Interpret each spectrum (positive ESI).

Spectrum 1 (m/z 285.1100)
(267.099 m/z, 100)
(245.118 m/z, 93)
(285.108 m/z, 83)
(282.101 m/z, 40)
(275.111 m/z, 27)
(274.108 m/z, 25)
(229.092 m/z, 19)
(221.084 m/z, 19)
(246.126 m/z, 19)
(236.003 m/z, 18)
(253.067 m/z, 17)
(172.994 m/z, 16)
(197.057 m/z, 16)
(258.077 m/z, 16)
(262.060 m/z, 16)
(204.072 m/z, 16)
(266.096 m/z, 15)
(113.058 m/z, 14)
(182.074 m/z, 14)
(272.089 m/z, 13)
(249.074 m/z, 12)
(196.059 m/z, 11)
Best ion formula, uncertain: C15H18NaO4+. RT 399 s.

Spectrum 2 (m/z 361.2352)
(361.236 m/z, 100) <C20H34NaO4+ precursor>
(259.168 m/z, 56)
(161.134 m/z, 12) <C12H17+>
(195.054 m/z, 12)
(177.044 m/z, 11)
(218.070 m/z, 9)
(125.057 m/z, 9) <C5H10NaO2+>
(121.101 m/z, 8) <C9H13+>
(260.171 m/z, 7)
(201.126 m/z, 5) <C12H18NaO+>
(159.118 m/z, 5) <C12H15+>
(325.134 m/z, 4)
(119.087 m/z, 4) <C9H11+>
(159.031 m/z, 4)
(95.049 m/z, 3) <C6H7O+>
(307.117 m/z, 3)
(200.059 m/z, 3)
(277.180 m/z, 3)
(133.102 m/z, 3) <C10H13+>
(81.031 m/z, 3) <C3H6NaO+>
(285.126 m/z, 3)
(105.072 m/z, 3)
C20H34NaO4+; most likely C20H34O4 as [M+Na]+. No structure assigned. RT 402 s.

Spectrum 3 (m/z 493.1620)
(493.162 m/z, 100) <C29H26NaO6+ precursor>
(265.085 m/z, 25)
(251.068 m/z, 13) <C14H12NaO3+>
(266.088 m/z, 4)
(264.073 m/z, 2)
(252.072 m/z, 2)
(245.119 m/z, 2) <C15H17O3+>
(267.102 m/z, 1) <C17H15O3+>
(283.093 m/z, 1)
C29H26NaO6+; most likely C29H26O6 as [M+Na]+. No structure assigned. Likely class: Coumarins and derivatives. RT 403 s.

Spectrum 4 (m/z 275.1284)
(219.066 m/z, 100) <C12H11O4+ loss of C4H8>
(275.128 m/z, 31) <C16H19O4+ precursor>
(161.060 m/z, 22) <C10H9O2+>
(220.071 m/z, 11)
(264.075 m/z, 6)
C16H19O4+; most likely C16H18O4 as [M+H]+. No structure assigned. A better scan would help confirm this. RT 405 s.

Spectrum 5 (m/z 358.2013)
(313.142 m/z, 100) <C19H21O4+ loss of C2H7N>
(271.099 m/z, 24) <C16H15O4+ loss of C5H13N>
(257.081 m/z, 24) <C15H13O4+>
(314.142 m/z, 24)
(217.050 m/z, 16) <C12H9O4+>
(297.098 m/z, 13)
(121.065 m/z, 13) <C8H9O+>
(282.023 m/z, 12)
(274.056 m/z, 12)
(187.038 m/z, 11) <C11H7O3+>
(290.072 m/z, 11)
(330.396 m/z, 10)
(313.072 m/z, 10)
(333.991 m/z, 10)
(217.085 m/z, 10) <C13H13O3+>
(348.117 m/z, 10)
(322.071 m/z, 9)
(333.056 m/z, 9)
(307.076 m/z, 9)
(107.083 m/z, 8)
(163.045 m/z, 8)
(262.051 m/z, 8)
Best ion formula, uncertain: C21H28NO4+. RT 408 s.

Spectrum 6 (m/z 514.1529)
(514.148 m/z, 100) <C29H24NO8+ precursor>
(287.081 m/z, 56)
(286.073 m/z, 24) <C15H12NO5+>
(189.055 m/z, 22) <C11H9O3+>
(471.186 m/z, 22)
(259.090 m/z, 19)
(267.099 m/z, 18)
(285.110 m/z, 14) <C17H17O4+>
(512.204 m/z, 13)
(229.086 m/z, 12) <C14H13O3+>
(258.076 m/z, 12) <C14H12NO4+>
(363.090 m/z, 10)
(266.072 m/z, 9)
(297.100 m/z, 9)
(472.187 m/z, 8)
(268.108 m/z, 8)
(272.090 m/z, 8) <C15H14NO4+>
(274.072 m/z, 7) <C14H12NO5+>
(175.040 m/z, 7) <C10H7O3+>
(203.071 m/z, 7) <C12H11O3+>
(204.187 m/z, 6)
(433.127 m/z, 6) <C25H21O7+ loss of C4H3NO>
Best ion formula, uncertain: C29H24NO8+. A better scan would help confirm this. RT 409 s.
Chance of each structure for C29H23NO8 [M+H]+: 0.27 Dioxinoacrimarine A, COc1cc(O)c2c(=O)c3ccc4c(c3n(C)c2c1)OCC(C)(C=Cc1c(O)ccc2ccc(=O)oc12)O4; 0.73 none of these

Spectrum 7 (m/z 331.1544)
(229.086 m/z, 100) <C14H13O3+>
(187.039 m/z, 69) <C11H7O3+>
(230.088 m/z, 14)
(159.043 m/z, 9) <C10H7O2+>
(175.041 m/z, 8)
(131.047 m/z, 8)
(188.044 m/z, 8)
(187.069 m/z, 4)
(302.921 m/z, 3)
Best ion formula, uncertain: C19H23O5+. This ion alone may not settle the call. RT 410 s.

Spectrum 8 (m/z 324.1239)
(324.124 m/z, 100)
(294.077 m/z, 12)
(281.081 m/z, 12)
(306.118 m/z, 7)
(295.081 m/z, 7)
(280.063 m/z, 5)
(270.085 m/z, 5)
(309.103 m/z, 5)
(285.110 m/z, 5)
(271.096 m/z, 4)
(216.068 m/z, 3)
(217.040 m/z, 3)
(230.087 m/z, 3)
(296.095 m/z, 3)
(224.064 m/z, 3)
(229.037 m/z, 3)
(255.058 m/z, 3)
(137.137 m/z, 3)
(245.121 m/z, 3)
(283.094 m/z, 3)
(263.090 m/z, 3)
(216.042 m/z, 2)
Best ion formula, uncertain: C19H18NO4+. RT 411 s.

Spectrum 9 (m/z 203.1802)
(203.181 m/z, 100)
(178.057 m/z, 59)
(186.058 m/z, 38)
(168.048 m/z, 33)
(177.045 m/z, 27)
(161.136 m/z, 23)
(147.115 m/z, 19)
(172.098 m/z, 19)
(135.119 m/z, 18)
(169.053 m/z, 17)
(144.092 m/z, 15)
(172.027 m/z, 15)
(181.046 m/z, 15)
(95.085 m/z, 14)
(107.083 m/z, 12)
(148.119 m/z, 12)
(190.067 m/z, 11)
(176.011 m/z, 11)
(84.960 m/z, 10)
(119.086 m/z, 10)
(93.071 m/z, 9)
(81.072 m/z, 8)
Best ion formula, uncertain: C15H23+. A better scan would help confirm this. Much of the strong signal is not assigned to this ion. RT 411 s.

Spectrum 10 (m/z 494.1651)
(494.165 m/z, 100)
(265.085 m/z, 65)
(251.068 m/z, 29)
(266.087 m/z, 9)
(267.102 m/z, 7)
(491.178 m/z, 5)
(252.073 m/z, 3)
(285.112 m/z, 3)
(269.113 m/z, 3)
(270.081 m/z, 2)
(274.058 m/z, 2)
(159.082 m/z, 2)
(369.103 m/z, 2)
C29H26NaO6+; most likely C29H26O6 as [M+Na]+. No structure assigned. The selected precursor is its M+1 isotope peak. RT 414 s.

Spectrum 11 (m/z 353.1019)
(353.103 m/z, 100) <C20H17O6+ precursor>
(233.081 m/z, 85) <C13H13O4+>
(201.055 m/z, 13) <C12H9O3+>
(338.076 m/z, 11)
(335.095 m/z, 10)
(328.093 m/z, 9)
(191.032 m/z, 8)
(234.089 m/z, 7)
(190.063 m/z, 6)
(179.032 m/z, 5)
(349.060 m/z, 4)
(191.067 m/z, 4)
(331.050 m/z, 4)
(236.084 m/z, 4)
(121.028 m/z, 3) <C7H5O2+>
(297.074 m/z, 3) <C17H13O5+ loss of C3H4O>
(298.072 m/z, 3)
(311.111 m/z, 3)
(162.063 m/z, 3)
(175.077 m/z, 3)
(317.104 m/z, 3)
(230.085 m/z, 3)
Best ion formula, uncertain: C20H17O6+. RT 414 s.

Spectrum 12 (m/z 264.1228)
(85.064 m/z, 100) <C5H9O+>
(134.061 m/z, 47) <C8H8NO+>
(113.059 m/z, 46) <C6H9O2+>
(179.148 m/z, 23)
(161.120 m/z, 13)
(177.126 m/z, 13) <C12H17O+ loss of C2HNO3>
(98.984 m/z, 10)
(108.932 m/z, 10)
(93.069 m/z, 9) <C7H9+>
(240.086 m/z, 8)
(193.075 m/z, 8)
(196.109 m/z, 8)
(222.014 m/z, 8)
(245.923 m/z, 7)
(246.120 m/z, 7)
(148.830 m/z, 7)
(252.066 m/z, 6)
(213.128 m/z, 6)
(164.020 m/z, 6)
(216.934 m/z, 5)
(149.133 m/z, 5) <C11H17+>
(182.073 m/z, 5)
C14H18NO4+; most likely C14H17NO4 as [M+H]+. No structure assigned. Likely class: Benzene and substituted derivatives. RT 415 s.

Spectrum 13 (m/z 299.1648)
(175.039 m/z, 100) <C10H7O3+>
(161.132 m/z, 32) <C12H17+>
(189.055 m/z, 21) <C11H9O3+>
(217.086 m/z, 20) <C13H13O3+ loss of C6H10>
(203.069 m/z, 16) <C12H11O3+ loss of C7H12>
(299.167 m/z, 11) <C19H23O3+ precursor>
(147.042 m/z, 10)
(229.090 m/z, 9)
(176.045 m/z, 8)
(162.137 m/z, 8)
(243.103 m/z, 8) <C15H15O3+ loss of C4H8>
(283.090 m/z, 6)
(231.110 m/z, 6)
(236.089 m/z, 5)
(179.136 m/z, 4)
(201.052 m/z, 4)
(274.085 m/z, 4)
(263.202 m/z, 4)
(187.040 m/z, 4)
(274.812 m/z, 3)
(201.017 m/z, 3)
(190.058 m/z, 3)
[M+H]+ of C19H22O3; a weak lead is 8-geranylumbelliferone, CC(C)=CCCC(C)=CCc1c(O)ccc2ccc(=O)oc12 or something close to it. RT 416 s.
Chance of each structure for C19H22O3 [M+H]+: 0.27 ostruthin, CC(C)=CCCC(C)=CCc1cc2ccc(=O)oc2cc1O; 0.20 8-geranylumbelliferone, CC(C)=CCCC(C)=CCc1c(O)ccc2ccc(=O)oc12; 0.53 none of these

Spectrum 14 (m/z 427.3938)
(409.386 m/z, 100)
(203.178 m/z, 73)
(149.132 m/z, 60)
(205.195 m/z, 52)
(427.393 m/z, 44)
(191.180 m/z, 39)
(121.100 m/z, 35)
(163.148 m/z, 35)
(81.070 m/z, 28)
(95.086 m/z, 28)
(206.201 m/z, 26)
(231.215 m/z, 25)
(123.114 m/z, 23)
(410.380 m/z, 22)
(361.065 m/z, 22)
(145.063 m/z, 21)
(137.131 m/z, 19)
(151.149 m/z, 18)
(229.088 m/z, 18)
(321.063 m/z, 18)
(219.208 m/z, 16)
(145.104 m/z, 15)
Composition C30H51O+; not identified further. RT 419 s.

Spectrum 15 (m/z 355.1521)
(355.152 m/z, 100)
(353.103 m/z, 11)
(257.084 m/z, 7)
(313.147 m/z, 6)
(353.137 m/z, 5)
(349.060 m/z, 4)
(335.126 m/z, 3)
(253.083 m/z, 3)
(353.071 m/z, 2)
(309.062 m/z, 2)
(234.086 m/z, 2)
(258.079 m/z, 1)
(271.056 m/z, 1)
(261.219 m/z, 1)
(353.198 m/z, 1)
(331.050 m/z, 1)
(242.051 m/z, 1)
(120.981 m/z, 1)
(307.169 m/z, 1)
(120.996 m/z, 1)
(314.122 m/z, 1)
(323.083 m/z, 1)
Best ion formula, uncertain: C19H24NaO5+. This ion alone may not settle the call. RT 422 s.

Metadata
Sample origin: Citrus sinensis
Acquired on: maXis 4G
Preparation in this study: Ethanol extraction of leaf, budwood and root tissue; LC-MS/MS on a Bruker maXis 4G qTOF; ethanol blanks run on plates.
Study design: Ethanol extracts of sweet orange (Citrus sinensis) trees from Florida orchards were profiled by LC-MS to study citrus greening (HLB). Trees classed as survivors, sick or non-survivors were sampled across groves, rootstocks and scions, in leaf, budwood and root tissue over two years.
This injection: extract: ethanol; setting: orchard grove; material: Roots; genotype: rootstock Sour Orange; strain: Parson Brown scion; health: Sick; disease rating: 4
Data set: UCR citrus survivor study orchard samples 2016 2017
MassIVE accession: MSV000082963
